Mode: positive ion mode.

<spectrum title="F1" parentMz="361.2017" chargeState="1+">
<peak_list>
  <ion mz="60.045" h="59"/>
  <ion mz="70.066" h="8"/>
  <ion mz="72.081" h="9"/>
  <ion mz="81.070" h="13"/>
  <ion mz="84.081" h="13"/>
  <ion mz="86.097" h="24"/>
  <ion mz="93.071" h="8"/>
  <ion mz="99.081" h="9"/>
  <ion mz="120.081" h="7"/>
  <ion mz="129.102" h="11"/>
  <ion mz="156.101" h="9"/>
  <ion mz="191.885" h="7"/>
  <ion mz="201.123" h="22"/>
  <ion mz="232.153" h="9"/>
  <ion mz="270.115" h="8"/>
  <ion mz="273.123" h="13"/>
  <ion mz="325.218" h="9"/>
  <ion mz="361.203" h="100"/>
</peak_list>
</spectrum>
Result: By mass alone: 129.102 C6H13N2O+, 120.081 C8H10N+, 99.081 C6H11O+, 93.071 C7H9+, 86.097 C5H12N+, 84.081 C5H10N+, 81.070 C6H9+. No formula scored well. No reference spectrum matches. Retention 2.8 min.

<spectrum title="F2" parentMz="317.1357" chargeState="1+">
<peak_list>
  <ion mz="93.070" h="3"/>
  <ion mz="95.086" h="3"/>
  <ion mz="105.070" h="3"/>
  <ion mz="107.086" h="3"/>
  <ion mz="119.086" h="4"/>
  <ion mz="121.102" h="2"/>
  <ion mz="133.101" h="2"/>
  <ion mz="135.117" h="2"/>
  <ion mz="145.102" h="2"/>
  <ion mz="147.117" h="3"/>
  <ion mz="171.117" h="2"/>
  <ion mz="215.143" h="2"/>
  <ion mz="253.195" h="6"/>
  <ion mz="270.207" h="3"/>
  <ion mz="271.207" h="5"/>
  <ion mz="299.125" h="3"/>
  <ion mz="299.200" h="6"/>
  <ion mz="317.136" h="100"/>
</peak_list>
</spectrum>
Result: Tentative composition C16H22NaO5+. This scan alone may not settle the call. Retention 3.1 min.
Peak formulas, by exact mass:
93.070: C7H9+
95.086: C7H11+
105.070: C8H9+
107.086: C8H11+
119.086: C9H11+
121.102: C9H13+
133.101: C10H13+
135.117: C10H15+
145.102: C11H13+
147.117: C11H15+
171.117: C13H15+
215.143: C15H19O+
317.136: C16H22NaO5+ precursor

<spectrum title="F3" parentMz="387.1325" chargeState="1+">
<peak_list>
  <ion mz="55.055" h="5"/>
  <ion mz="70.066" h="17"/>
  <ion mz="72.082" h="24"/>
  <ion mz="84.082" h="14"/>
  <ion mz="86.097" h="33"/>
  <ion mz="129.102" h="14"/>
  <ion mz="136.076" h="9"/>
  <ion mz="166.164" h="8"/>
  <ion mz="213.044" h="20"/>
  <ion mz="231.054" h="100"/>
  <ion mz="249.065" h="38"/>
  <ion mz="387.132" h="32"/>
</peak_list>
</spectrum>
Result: By mass alone: 136.076 C8H10NO+, 129.102 C6H13N2O+, 86.097 C5H12N+, 55.055 C4H7+. No formula scored well. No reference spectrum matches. Retention 2.7 min.

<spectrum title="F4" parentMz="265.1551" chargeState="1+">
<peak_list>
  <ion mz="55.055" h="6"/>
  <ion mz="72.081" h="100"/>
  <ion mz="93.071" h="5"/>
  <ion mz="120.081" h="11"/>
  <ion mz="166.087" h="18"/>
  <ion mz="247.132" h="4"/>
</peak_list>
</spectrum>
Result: Likely Valylphenylalanine, CC(C)C(N)C(=O)NC(Cc1ccccc1)C(=O)O or a close isomer (C14H20N2O3, [M+H]+). Class: Carboxylic acids and derivatives. Retention 2.8 min.
Peak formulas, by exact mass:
55.055: C4H7+
72.081: C4H10N+
93.071: C7H9+
120.081: C8H10N+
166.087: C9H12NO2+ (loss of C5H9NO)
Candidates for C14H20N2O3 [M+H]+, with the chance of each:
41% Valylphenylalanine, CC(C)C(N)C(=O)NC(Cc1ccccc1)C(=O)O
59% something else

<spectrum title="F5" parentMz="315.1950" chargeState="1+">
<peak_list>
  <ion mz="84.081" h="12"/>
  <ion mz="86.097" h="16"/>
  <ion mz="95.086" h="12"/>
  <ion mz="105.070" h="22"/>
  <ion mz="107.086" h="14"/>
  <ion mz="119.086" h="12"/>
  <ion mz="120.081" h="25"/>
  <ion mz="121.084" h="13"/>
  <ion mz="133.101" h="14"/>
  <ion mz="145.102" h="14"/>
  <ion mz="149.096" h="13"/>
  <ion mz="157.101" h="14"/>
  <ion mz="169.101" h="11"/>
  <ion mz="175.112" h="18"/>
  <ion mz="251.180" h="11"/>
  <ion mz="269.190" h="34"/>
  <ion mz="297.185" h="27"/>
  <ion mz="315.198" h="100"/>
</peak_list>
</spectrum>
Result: Precursor loses H2O to 297.185, CH2O2 to 269.190, CH2O2 + H2O to 251.180. By mass alone: 169.101 C13H13+, 157.101 C12H13+, 149.096 C10H13O+, 145.102 C11H13+, 133.101 C10H13+, 120.081 C8H10N+, 119.086 C9H11+, 107.086 C8H11+, 105.070 C8H9+, 95.086 C7H11+, 84.081 C5H10N+. No formula scored well. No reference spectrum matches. Retention 2.9 min.

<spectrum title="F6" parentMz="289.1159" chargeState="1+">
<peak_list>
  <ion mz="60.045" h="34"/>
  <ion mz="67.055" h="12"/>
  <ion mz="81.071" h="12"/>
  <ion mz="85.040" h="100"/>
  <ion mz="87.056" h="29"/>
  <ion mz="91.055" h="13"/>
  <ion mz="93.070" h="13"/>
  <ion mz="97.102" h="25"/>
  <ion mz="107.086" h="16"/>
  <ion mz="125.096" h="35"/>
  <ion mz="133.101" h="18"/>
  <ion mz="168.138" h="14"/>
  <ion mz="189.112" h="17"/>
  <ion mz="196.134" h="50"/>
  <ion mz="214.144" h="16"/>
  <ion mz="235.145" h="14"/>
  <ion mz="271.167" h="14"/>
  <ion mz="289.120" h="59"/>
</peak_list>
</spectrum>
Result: By mass alone: 133.101 C10H13+, 125.096 C8H13O+, 107.086 C8H11+, 97.102 C7H13+, 93.070 C7H9+, 91.055 C7H7+, 87.056 C3H7N2O+, 85.040 C3H5N2O+. No formula scored well. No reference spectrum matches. Retention 2.9 min.

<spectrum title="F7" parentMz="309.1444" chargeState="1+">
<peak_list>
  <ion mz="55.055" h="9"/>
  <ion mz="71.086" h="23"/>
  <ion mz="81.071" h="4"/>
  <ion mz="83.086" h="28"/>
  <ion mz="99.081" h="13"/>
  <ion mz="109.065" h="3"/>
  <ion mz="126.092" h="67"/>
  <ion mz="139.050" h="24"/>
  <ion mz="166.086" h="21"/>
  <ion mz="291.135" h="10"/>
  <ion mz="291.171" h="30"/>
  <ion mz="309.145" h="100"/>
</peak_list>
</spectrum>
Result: Likely formula C15H20N2O5 ([M+H]+, ion C15H21N2O5+). This scan alone may not settle the call. Retention 3.1 min.
Peak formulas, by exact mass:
55.055: C4H7+
71.086: C5H11+
81.071: C6H9+
83.086: C6H11+
99.081: C6H11O+
109.065: C7H9O+
126.092: C7H12NO+
139.050: C6H7N2O2+
166.086: C9H12NO2+
291.135: C15H19N2O4+ (loss of H2O)
309.145: C15H21N2O5+ precursor

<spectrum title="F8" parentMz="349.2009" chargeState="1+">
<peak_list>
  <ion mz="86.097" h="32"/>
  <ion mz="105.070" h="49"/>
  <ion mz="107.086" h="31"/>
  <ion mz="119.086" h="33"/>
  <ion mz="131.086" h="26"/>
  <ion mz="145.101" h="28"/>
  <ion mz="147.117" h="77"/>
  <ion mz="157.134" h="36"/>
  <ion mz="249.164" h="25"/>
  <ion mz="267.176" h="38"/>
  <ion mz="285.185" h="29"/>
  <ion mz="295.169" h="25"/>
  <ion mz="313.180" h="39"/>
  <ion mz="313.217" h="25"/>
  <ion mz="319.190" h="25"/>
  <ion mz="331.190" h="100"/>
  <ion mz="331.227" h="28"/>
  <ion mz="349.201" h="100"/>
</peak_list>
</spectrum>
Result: Precursor loses 2 H2O to 313.180, 3 H2O to 295.169, CH2O2 + H2O to 285.185. By mass alone: 157.134 C8H17N2O+, 147.117 C11H15+, 145.101 C11H13+, 131.086 C10H11+, 119.086 C9H11+, 107.086 C8H11+, 105.070 C8H9+, 86.097 C5H12N+. No formula scored well. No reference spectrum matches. Retention 3.0 min.

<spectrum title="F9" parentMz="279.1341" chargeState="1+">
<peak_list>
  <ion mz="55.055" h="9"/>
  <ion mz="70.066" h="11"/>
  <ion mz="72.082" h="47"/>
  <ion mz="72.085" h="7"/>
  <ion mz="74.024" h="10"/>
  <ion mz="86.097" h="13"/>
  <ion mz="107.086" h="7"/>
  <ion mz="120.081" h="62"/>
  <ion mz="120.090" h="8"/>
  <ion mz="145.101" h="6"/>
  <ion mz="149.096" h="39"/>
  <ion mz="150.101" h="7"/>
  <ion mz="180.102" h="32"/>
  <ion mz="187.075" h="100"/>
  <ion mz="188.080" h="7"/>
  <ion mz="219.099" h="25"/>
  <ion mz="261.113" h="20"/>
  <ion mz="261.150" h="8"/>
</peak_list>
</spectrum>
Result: By mass alone: 149.096 C10H13O+, 145.101 C11H13+, 120.081 C8H10N+, 107.086 C8H11+, 86.097 C5H12N+, 74.024 C2H4NO2+, 70.066 C4H8N+. No formula scored well. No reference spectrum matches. Retention 2.9 min.

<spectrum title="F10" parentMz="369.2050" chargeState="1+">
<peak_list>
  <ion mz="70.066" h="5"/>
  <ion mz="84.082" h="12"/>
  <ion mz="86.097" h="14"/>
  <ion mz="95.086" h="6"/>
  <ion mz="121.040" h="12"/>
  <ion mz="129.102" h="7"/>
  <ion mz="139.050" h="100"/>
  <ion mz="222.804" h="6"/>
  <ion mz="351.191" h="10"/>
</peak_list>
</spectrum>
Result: By mass alone: 139.050 C6H7N2O2+, 129.102 C6H13N2O+, 95.086 C7H11+, 86.097 C5H12N+. Tentative formulas, best first: C18H30ClN4O2+ (score 0.14, explains 67%). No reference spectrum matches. Retention 2.7 min.

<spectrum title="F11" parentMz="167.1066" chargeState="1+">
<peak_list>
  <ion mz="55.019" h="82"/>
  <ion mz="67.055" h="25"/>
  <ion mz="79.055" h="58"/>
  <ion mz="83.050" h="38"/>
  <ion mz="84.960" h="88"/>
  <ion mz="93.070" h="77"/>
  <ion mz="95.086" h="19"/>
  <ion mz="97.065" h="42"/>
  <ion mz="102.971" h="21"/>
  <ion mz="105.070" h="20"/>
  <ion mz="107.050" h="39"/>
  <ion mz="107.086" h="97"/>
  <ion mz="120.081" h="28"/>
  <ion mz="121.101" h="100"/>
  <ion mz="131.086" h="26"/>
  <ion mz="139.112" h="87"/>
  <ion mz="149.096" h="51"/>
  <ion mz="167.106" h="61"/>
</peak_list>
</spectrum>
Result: Precursor loses H2O to 149.096, CO to 139.112, CH2O2 to 121.101, C2H4O2 to 107.086. By mass alone: 149.096 C10H13O+, 139.112 C9H15O+, 121.101 C9H13+, 120.081 C8H10N+, 107.086 C8H11+, 107.050 C7H7O+, 105.070 C8H9+, 97.065 C6H9O+, 95.086 C7H11+, 93.070 C7H9+, 83.050 C5H7O+, 79.055 C6H7+. No formula scored well. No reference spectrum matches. Retention 3.1 min.

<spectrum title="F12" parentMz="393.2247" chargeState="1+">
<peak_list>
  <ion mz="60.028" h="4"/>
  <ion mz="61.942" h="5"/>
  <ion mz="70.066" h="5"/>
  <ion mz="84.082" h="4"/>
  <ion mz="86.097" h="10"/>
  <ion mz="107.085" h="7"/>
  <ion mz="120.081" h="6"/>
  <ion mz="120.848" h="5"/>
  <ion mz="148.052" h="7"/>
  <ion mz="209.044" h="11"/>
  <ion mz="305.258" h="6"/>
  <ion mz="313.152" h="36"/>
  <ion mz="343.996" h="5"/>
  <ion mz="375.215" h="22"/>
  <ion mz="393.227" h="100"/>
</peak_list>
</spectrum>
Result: Precursor loses H2O to 375.215. By mass alone: 120.081 C8H10N+, 107.085 C8H11+, 86.097 C5H12N+, 70.066 C4H8N+. No formula scored well. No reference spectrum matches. Retention 3.1 min.

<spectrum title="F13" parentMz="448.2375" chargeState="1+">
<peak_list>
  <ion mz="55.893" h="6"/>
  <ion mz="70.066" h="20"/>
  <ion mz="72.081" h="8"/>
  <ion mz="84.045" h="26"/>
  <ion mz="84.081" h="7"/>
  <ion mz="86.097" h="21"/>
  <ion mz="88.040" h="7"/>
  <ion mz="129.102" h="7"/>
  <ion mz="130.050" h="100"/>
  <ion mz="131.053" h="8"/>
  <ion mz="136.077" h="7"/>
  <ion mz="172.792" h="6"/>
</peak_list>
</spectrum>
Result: By mass alone: 130.050 C5H8NO3+, 129.102 C6H13N2O+, 88.040 C3H6NO2+, 86.097 C5H12N+, 84.081 C5H10N+, 84.045 C4H6NO+, 72.081 C4H10N+. Tentative formulas, best first: C22H34N5O3S+ (score 0.23, explains 73%). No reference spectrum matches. Retention 2.6 min.

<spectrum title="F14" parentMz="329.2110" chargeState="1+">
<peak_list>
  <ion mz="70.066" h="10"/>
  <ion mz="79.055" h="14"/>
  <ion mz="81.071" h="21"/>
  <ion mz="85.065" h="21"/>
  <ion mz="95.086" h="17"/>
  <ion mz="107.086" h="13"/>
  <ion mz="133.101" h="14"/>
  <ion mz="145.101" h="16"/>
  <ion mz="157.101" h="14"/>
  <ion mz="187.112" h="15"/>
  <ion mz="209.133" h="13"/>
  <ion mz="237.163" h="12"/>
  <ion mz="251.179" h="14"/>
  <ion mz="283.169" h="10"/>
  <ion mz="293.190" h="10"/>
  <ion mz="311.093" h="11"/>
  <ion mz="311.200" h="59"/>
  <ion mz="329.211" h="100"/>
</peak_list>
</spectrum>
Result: Precursor loses 2 H2O to 293.190, C2H6O to 283.169. By mass alone: 157.101 C12H13+, 145.101 C11H13+, 133.101 C10H13+, 107.086 C8H11+, 95.086 C7H11+, 85.065 C5H9O+. No formula scored well. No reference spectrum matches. Retention 3.1 min.

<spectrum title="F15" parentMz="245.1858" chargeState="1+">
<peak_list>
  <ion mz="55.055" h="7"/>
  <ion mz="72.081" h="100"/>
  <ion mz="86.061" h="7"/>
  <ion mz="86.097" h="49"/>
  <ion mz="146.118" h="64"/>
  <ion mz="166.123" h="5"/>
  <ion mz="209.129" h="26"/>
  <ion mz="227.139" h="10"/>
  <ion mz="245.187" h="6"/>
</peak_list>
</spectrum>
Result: [M+H]+ of C12H24N2O3; a weak lead is Isoleucylisoleucine, CCC(C)C(N)C(=O)NC(C(=O)O)C(C)CC or something close to it. Class: Carboxylic acids and derivatives. Retention 2.7 min.
Peak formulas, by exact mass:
55.055: C4H7+
72.081: C4H10N+
86.061: C4H8NO+
86.097: C5H12N+
146.118: C7H16NO2+ (loss of C5H9NO)
166.123: C10H16NO+ (loss of C2H9NO2)
245.187: C12H25N2O3+ precursor

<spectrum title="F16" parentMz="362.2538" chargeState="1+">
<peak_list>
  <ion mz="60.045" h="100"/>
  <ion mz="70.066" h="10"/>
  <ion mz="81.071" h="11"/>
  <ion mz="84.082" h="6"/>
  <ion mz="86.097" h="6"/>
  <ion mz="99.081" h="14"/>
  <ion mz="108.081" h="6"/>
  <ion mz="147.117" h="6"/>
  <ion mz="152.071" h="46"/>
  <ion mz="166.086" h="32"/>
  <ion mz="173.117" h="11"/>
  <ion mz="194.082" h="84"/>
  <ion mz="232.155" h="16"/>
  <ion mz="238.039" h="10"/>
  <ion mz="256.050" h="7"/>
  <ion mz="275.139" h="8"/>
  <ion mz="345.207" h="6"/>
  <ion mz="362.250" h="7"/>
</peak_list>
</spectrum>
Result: By mass alone: 173.117 C9H17O3+, 152.071 C8H10NO2+, 147.117 C11H15+, 108.081 C7H10N+, 99.081 C6H11O+, 81.071 C6H9+. No formula scored well. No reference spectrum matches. Retention 2.9 min.

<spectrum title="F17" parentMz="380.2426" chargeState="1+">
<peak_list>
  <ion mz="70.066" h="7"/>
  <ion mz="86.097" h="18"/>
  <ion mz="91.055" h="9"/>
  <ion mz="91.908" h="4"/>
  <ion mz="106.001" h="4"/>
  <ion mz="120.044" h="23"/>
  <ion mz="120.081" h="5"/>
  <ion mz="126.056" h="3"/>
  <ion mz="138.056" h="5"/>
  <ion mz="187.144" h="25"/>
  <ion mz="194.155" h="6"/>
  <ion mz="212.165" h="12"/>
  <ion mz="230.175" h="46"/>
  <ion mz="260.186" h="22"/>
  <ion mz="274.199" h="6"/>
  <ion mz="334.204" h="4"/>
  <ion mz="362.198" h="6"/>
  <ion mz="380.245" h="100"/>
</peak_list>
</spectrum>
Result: Tentative composition C21H34NO5+. This scan alone may not settle the call. Retention 2.8 min.
Peak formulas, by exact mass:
70.066: C4H8N+
86.097: C5H12N+
91.055: C7H7+
120.044: C7H6NO+
120.081: C8H10N+
126.056: C6H8NO2+
138.056: C7H8NO2+
194.155: C12H20NO+
212.165: C12H22NO2+
230.175: C12H24NO3+
260.186: C13H26NO4+
380.245: C21H34NO5+ precursor

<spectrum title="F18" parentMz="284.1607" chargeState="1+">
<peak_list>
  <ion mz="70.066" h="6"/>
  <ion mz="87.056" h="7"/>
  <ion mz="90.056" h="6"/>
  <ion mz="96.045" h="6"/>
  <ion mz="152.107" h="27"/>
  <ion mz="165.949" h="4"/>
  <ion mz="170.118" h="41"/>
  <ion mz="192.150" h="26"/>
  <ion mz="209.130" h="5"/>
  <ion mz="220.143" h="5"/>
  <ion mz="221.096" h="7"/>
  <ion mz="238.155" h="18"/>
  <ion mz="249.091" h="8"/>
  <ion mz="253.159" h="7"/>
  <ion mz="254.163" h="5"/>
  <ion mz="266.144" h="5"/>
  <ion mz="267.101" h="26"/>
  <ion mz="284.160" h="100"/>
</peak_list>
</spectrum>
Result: Precursor loses CH2O2 to 238.155, C2H5NO2 to 209.130. By mass alone: 170.118 C9H16NO2+, 152.107 C9H14NO+, 96.045 C5H6NO+, 90.056 C3H8NO2+, 87.056 C3H7N2O+. Tentative formulas, best first: C13H22N3O4+ (score 0.48, explains 57%). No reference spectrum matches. Retention 2.8 min.

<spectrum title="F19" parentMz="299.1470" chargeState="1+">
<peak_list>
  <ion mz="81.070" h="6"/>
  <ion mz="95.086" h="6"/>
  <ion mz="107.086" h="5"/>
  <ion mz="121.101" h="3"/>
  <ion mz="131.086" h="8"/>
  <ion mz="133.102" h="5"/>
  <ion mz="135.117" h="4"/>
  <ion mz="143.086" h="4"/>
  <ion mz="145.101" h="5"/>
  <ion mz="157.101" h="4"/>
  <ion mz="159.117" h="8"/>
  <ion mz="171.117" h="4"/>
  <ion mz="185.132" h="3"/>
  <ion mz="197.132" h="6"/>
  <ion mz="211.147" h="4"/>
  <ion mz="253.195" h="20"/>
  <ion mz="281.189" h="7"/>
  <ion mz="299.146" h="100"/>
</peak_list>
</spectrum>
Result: By mass alone: 171.117 C13H15+, 159.117 C12H15+, 157.101 C12H13+, 145.101 C11H13+, 143.086 C11H11+, 135.117 C10H15+, 133.102 C10H13+, 131.086 C10H11+, 121.101 C9H13+, 107.086 C8H11+, 95.086 C7H11+, 81.070 C6H9+. No formula scored well. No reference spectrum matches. Retention 2.9 min.

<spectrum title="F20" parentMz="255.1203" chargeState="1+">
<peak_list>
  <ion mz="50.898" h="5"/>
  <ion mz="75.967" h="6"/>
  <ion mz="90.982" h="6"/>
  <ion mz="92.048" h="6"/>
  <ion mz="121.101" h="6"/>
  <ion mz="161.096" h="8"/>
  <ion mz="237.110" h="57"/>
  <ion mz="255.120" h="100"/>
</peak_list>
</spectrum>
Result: Tentative composition C11H20NaO5+. This scan alone may not settle the call. Retention 2.8 min.
Peak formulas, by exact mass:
121.101: C9H13+
161.096: C11H13O+ (loss of H7NaO4)
237.110: C11H18NaO4+ (loss of H2O)
255.120: C11H20NaO5+ precursor

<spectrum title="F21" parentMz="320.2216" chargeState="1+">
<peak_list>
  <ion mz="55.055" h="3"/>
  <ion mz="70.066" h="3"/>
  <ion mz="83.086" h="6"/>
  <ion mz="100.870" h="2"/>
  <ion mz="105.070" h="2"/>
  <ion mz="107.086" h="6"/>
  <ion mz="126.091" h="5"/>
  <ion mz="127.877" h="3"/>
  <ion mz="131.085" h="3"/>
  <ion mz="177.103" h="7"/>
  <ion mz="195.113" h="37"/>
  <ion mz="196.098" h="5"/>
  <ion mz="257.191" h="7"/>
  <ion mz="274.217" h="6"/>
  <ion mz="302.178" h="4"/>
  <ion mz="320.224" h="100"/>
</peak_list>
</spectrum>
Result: Tentative composition C19H30NO3+. This scan alone may not settle the call. Retention 3.0 min.

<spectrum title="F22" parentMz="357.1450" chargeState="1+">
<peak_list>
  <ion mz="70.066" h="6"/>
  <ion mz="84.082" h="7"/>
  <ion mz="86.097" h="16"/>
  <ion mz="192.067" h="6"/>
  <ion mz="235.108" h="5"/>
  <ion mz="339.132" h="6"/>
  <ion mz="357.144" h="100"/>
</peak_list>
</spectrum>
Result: Tentative composition C19H21N2O5+. This scan alone may not settle the call. Retention 3.0 min.
Peak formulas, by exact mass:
70.066: C4H8N+
84.082: C5H10N+
86.097: C5H12N+
235.108: C12H15N2O3+
357.144: C19H21N2O5+ precursor

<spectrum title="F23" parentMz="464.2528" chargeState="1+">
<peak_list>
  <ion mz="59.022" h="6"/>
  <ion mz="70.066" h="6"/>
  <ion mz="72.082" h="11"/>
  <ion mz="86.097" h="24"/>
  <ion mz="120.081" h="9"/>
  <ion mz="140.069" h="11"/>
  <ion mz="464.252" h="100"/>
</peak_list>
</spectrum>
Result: Tentative composition C25H35N3NaO4+. This ion alone may not settle the call. Retention 2.8 min.
Peak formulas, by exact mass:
70.066: C4H8N+
72.082: C4H10N+
86.097: C5H12N+
120.081: C8H10N+
140.069: C5H11NNaO2+
464.252: C25H35N3NaO4+ precursor

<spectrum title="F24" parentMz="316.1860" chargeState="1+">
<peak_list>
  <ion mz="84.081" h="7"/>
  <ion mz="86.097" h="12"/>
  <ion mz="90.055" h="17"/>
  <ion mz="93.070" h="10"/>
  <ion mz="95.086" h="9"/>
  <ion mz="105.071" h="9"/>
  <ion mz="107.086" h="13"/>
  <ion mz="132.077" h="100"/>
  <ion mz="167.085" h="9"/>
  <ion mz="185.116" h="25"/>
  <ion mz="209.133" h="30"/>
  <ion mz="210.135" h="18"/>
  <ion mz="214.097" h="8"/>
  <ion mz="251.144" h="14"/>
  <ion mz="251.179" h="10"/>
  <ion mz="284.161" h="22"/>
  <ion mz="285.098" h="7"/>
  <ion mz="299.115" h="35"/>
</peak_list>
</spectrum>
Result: Precursor loses CH4O to 284.161. By mass alone: 107.086 C8H11+, 95.086 C7H11+, 93.070 C7H9+, 90.055 C3H8NO2+, 86.097 C5H12N+, 84.081 C5H10N+. No formula scored well. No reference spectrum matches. Retention 2.9 min.

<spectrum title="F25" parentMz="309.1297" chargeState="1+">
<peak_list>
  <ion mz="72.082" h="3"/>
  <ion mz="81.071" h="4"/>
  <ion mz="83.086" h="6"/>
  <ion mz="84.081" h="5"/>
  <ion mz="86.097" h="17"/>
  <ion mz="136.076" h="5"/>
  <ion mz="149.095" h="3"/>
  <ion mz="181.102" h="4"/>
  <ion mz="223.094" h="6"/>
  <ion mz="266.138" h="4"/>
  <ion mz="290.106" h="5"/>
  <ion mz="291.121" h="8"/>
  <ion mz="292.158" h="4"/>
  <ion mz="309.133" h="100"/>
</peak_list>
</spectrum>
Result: Precursor loses H2O to 291.121. By mass alone: 86.097 C5H12N+, 84.081 C5H10N+, 83.086 C6H11+, 81.071 C6H9+. Tentative formulas, best first: C12H25N2O3S2+ (score 0.20, explains 61%). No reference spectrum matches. Retention 2.7 min.

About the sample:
Organism or sample type: Rattus norvegicus
Acquired on: Q Exactive
Sample: strain: Sprague Dawley; material: feces; latitude and longitude as deposited: 42.06 N, 87.67 W; treatment: control diet; method: C18 reverse phase, positive mode, Q Exactive; extract: methanol-water methanol-water (1:1); time: time point 2
Title: ONR Primary - Stool and Plasma
Tags: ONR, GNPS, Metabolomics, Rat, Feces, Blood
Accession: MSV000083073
